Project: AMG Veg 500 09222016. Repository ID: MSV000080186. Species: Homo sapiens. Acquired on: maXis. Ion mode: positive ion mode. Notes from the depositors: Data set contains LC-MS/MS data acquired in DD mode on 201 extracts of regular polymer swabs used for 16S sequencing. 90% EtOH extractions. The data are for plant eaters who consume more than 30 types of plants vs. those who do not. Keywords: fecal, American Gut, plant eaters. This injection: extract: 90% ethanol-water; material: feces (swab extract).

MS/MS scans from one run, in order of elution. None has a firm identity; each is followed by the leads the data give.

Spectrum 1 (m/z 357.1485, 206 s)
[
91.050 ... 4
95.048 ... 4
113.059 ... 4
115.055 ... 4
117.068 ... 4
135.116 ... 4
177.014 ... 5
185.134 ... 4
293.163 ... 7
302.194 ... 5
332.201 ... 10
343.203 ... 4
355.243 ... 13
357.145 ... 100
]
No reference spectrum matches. No confident formula. Low-mass fragments fit 135.116 C10H15+.

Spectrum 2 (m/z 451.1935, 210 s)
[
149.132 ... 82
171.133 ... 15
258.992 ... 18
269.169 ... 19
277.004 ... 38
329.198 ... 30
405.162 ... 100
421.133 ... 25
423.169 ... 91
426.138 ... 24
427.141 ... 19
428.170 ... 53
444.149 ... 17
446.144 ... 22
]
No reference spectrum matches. No confident formula. Low-mass fragments fit 149.132 C11H17+.

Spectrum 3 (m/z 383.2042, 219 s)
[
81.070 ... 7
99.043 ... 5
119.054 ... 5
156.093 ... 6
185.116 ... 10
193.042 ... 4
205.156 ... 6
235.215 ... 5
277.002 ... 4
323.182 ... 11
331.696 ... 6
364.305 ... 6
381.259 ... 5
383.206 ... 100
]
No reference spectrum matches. No confident formula. Mass differences fit C2H4O2 to 323.182. Low-mass fragments fit 81.070 C6H9+.
